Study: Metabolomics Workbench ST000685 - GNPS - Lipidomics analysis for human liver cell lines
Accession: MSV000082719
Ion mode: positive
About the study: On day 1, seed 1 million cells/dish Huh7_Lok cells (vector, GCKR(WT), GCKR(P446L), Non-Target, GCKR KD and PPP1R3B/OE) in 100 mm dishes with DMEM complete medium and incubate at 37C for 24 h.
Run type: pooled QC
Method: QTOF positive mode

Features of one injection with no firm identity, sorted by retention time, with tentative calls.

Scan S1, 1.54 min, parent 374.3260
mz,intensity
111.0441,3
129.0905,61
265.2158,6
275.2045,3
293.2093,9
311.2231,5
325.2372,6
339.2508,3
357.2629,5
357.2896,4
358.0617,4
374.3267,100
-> Small ions: 111.0441 C6H7O2+. Ranked ion formulas (unconfirmed): C21H44NO4+, score 0.09.

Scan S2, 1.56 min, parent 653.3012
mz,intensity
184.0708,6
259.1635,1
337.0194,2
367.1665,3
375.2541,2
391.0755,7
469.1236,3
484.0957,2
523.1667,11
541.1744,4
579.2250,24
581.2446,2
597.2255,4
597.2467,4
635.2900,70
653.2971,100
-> Mass differences fit H2O to 635.2900. Ranked ion formulas (unconfirmed): C34H45N4O7S+, score 0.12.

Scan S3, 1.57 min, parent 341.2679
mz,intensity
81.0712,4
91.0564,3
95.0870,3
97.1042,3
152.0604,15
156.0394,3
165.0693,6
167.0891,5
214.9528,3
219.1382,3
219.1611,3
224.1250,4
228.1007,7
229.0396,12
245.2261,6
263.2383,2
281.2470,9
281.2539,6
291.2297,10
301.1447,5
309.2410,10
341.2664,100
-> Mass differences fit CH4O to 309.2410, C2H4O2 to 281.2470.

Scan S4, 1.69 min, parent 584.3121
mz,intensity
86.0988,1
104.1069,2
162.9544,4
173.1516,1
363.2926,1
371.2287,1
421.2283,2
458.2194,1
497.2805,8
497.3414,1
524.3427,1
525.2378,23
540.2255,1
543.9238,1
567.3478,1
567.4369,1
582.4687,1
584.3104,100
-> Mass differences fit C3H9N to 525.2378. Small ions: 104.1069 C5H14NO+.

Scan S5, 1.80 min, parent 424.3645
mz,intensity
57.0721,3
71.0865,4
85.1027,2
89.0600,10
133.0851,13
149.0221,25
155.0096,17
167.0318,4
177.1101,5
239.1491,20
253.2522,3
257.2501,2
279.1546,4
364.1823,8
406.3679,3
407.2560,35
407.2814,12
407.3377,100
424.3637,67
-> Likely Laureth-5, CCCCCCCCCCCCOCCOCCOCCOCCOCCO or a close isomer (C22H46O6, [M+NH4]+). Likely class: Organooxygen compounds. (p = 0.75).
Possible structures for C22H46O6 [M+NH4]+ (probability): Laureth-5, CCCCCCCCCCCCOCCOCCOCCOCCOCCO (0.75); CCCCCCCC(C)CCCOCCOCCOCCOCCOCCO (0.04); CCCCCCCCCC(C)COCCOCCOCCOCCOCCO (0.04); CCCCCCCCC(C)CCOCCOCCOCCOCCOCCO (0.03); other (0.14)
Assigned peaks: 239.1491 C10H23O6+ (loss of C12H27N); 407.3377 C22H47O6+ (loss of NH3); 424.3637 precursor

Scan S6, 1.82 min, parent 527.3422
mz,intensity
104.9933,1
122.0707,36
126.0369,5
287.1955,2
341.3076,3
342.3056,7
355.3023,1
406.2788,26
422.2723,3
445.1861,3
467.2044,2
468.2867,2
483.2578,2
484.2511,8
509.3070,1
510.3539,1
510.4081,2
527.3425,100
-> Likely formula C30H47N4O2S ([M]+, ion C30H47N4O2S+). Likely class: Diazines. (p = 0.89).
Possible structures for C30H47N4O2S [M]+ (probability): CCCCCC=CCC=CCCCCCCCC(=O)OCCc1sc[n+](Cc2cnc(C)nc2N)c1C (in silico) (0.13); CCCCCC=CCC=CCCCCCCCC(=O)Nc1nc(C)ncc1C[n+]1csc(CCO)c1C (in silico) (0.06); other (0.81)
Assigned peaks: 122.0707 C6H8N3+; 126.0369 C6H8NS+; 406.2788 C24H40NO2S+ (loss of C6H7N3); 527.3425 precursor

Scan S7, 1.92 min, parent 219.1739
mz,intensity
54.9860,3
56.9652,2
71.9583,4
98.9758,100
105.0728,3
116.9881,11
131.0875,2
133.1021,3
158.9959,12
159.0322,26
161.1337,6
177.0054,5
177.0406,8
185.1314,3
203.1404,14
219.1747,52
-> Tentative composition C15H23O+. The call may need more than this one scan. Some main peaks are unassigned, so the spectrum may be mixed.

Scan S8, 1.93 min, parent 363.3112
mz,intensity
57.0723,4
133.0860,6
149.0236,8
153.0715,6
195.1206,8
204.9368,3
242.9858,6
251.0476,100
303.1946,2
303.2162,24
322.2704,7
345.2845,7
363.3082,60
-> Tentative composition C20H43O5+. A better scan would help confirm this.

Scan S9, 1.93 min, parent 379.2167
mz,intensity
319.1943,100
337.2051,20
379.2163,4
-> Mass differences fit C2H2O to 337.2051, C2H4O2 to 319.1943.

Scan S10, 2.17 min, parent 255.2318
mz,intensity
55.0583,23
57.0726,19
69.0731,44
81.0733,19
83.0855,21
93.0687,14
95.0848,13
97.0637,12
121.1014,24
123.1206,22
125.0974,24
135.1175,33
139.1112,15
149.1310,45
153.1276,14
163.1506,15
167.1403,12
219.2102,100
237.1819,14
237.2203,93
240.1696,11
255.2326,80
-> Likely formula C16H30O2 ([M+H]+, ion C16H31O2+). Likely class: Fatty Acyls. (p = 0.71).
Assigned peaks: 83.0855 C6H11+ (loss of C10H20O2); 95.0848 C7H11+ (loss of C9H20O2); 97.0637 C6H9O+ (loss of C10H22O); 121.1014 C9H13+ (loss of C7H18O2); 135.1175 C10H15+ (loss of C6H16O2); 139.1112 C9H15O+ (loss of C7H16O); 153.1276 C10H17O+ (loss of C6H14O); 219.2102 C16H27+ (loss of 2 H2O); 237.2203 C16H29O+ (loss of H2O); 255.2326 precursor

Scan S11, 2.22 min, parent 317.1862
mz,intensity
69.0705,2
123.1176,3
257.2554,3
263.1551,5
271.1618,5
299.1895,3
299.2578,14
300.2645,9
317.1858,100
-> Small ions: 123.1176 C9H15+, 69.0705 C5H9+.

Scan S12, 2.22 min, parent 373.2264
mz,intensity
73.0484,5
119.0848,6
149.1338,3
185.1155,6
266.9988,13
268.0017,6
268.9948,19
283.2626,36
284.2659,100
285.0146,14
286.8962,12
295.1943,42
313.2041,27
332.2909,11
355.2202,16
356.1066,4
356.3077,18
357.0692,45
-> Mass differences fit C2H4O2 to 313.2041. Small ions: 119.0848 C9H11+.

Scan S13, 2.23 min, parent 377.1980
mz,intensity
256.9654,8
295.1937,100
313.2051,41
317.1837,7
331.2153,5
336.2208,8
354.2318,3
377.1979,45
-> Ranked ion formulas (unconfirmed): C20H30N2O3P+, score 0.09.

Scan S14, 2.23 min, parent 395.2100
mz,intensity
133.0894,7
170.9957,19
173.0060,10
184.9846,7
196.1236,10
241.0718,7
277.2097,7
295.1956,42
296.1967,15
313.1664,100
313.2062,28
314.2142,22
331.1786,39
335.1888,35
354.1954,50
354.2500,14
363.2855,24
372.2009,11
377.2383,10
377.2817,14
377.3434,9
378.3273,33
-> Mass differences fit C2H4O2 to 335.1888.

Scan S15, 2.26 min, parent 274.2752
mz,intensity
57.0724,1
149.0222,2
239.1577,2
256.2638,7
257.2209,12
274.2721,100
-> Tentative composition C16H36NO2+.

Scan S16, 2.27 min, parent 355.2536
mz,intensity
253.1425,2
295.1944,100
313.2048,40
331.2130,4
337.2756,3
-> Mass differences fit C3H6 to 313.2048. Ranked ion formulas (unconfirmed): C18H35N4OS+, score 0.09.

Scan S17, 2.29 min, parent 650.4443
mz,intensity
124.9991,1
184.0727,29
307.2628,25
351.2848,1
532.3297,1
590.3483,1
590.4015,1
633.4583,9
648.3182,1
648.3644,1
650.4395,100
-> Tentative composition C33H65NO9P+. Likely class: Glycerophospholipids. (p = 0.85).
Assigned peaks: 184.0727 C5H15NO4P+; 307.2628 C20H35O2+; 650.4395 precursor

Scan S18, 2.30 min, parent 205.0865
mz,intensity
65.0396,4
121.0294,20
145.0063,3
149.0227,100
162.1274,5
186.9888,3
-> Likely Monobutyl phthalate, CCCCOC(=O)c1ccccc1C(=O)O (C12H14O4, [M+H-H2O]+). Likely class: Benzene and substituted derivatives. A better scan would help confirm this. (p = 0.73).
Possible structures for C12H14O4 [M+H-H2O]+ (probability): Monobutyl phthalate, CCCCOC(=O)c1ccccc1C(=O)O (0.73); other (0.27)
Assigned peaks: 149.0227 C8H5O3+ from *C(=O)c1ccccc1C(=O)O

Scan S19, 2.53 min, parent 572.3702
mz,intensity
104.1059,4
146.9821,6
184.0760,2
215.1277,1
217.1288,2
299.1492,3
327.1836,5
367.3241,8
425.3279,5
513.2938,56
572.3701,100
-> Likely formula C28H56NO7P ([M+Na]+, ion C28H56NNaO7P+). Likely class: Glycerophospholipids. (p = 0.94).
Assigned peaks: 104.1059 C5H14NO+; 146.9821 C2H5NaO4P+; 367.3241 C26H41N+•; 513.2938 C25H47NaO7P+ (loss of C3H9N); 572.3701 precursor

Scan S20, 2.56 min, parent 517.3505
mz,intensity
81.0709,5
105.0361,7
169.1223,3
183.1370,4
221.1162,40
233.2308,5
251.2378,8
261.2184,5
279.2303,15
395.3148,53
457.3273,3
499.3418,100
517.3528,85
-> Ranked ion formulas (unconfirmed): C29H50NaO6+, score 0.79. The first would be C29H50O6 as [M+Na]+. Assuming C29H50NaO6+: fragment formulas: 499.3418 C29H48NaO5+, 261.2184 C16H30NaO+, 251.2378 C17H31O+, 221.1162 C13H17O3+.

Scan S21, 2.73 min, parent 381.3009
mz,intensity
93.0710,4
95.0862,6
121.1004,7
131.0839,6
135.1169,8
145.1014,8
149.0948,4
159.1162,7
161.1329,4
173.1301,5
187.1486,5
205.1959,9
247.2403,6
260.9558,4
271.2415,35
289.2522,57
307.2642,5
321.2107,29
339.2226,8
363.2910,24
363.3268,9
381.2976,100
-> Likely formula C23H40O4 ([M+H]+, ion C23H41O4+). (p = 0.78).
Assigned peaks: 95.0862 C7H11+; 121.1004 C9H13+; 135.1169 C10H15+; 145.1014 C11H13+; 159.1162 C12H15+; 161.1329 C12H17+; 187.1486 C14H19+ (loss of C9H22O4); 205.1959 C15H25+ (loss of C8H16O4); 247.2403 C18H31+ (loss of C5H10O4); 271.2415 C20H31+ (loss of C3H10O4); 289.2522 C20H33O+ (loss of C3H8O3); 307.2642 C20H35O2+ (loss of C3H6O2); 363.2910 C23H39O3+ (loss of H2O); 381.2976 precursor

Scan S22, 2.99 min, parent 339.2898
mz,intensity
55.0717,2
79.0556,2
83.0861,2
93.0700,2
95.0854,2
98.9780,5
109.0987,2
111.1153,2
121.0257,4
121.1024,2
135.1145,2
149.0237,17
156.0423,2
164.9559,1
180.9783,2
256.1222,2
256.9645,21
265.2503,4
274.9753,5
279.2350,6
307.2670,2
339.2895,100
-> Tentative composition C21H39O3+. Possibly formed in the source.
